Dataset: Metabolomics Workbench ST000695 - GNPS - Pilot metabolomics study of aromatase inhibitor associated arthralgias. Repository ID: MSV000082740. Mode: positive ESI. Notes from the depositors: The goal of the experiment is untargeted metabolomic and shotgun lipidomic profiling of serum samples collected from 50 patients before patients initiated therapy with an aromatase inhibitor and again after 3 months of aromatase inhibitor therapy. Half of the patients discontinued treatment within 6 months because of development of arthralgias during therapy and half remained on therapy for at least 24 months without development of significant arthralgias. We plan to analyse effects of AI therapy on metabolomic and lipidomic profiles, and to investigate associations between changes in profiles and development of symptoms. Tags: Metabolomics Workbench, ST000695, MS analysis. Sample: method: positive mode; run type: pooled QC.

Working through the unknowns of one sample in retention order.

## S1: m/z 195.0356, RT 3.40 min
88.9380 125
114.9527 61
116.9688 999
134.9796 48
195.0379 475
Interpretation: Likely inorganic or metal-containing ion.

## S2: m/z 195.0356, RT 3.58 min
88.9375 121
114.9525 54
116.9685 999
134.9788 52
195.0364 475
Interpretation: Likely inorganic or metal-containing ion.

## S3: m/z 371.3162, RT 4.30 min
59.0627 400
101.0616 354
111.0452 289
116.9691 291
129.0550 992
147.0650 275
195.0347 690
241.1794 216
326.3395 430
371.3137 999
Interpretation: [M+H]+ of C22H42O4, probably Di(2-ethylhexyl) adipate, CCCCC(CC)COC(=O)CCCCC(=O)OCC(CC)CCCC.

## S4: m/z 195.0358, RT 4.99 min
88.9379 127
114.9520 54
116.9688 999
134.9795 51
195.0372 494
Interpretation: Likely inorganic or metal-containing ion.

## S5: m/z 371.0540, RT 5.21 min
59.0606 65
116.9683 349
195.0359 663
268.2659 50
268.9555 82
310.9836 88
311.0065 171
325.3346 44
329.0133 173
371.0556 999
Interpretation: Likely metal adduct ion. This scan alone may not settle the call.

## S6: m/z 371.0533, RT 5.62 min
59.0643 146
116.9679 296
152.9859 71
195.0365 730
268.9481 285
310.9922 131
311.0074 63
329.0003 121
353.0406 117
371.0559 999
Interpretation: Likely metal adduct ion.

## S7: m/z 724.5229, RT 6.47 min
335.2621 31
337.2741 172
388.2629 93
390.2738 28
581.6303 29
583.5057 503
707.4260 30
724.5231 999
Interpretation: Neutral losses: C2H8NO4P to 583.5057. No confident formula. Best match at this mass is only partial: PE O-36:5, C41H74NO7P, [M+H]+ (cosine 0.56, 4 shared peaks).

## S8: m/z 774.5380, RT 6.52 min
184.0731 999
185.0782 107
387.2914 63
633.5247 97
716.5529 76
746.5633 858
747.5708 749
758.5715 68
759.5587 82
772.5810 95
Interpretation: Ion formula probably C45H77NO7P+.

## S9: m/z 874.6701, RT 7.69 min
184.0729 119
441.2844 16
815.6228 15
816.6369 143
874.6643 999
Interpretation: Ion formula probably C52H93NO7P+. This scan alone may not settle the call.
Peaks:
- 874.6643 C52H93NO7P+ precursor
- 184.0729 C5H15NO4P+

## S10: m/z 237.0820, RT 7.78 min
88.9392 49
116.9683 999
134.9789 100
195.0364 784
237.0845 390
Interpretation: Probably not a sample metabolite as such: calcium adduct ion, CaC8H21O3S+.

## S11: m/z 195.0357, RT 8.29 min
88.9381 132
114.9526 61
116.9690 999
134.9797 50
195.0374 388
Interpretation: Likely inorganic or metal-containing ion.

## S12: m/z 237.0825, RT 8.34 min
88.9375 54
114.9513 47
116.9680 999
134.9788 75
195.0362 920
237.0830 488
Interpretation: Probably not a sample metabolite as such: calcium adduct ion, CaC8H21O3S+.

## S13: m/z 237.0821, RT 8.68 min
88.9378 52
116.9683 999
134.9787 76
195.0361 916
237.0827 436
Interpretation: Probably not a sample metabolite as such: calcium adduct ion, CaC8H21O3S+.

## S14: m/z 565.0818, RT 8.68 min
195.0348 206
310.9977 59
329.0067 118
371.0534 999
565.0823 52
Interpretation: Tentative formulas, best first: C16H27N2O16P2+ (100% of fragment height). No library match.

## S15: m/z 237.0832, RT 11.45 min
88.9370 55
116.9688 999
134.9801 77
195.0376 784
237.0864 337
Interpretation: Probably not a sample metabolite as such: calcium adduct ion, CaC8H21O3S+.

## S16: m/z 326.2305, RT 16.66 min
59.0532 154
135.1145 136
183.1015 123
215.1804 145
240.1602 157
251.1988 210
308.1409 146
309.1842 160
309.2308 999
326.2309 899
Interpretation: Ion formula probably C18H32NO4+. The call may need more than this one scan.
Peaks:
- 326.2309 C18H32NO4+ precursor
- 251.1988 C16H27O2+ loss of C2H5NO2
- 240.1602 C13H22NO3+ loss of C5H10O
- 215.1804 C16H23+
- 183.1015 C10H15O3+
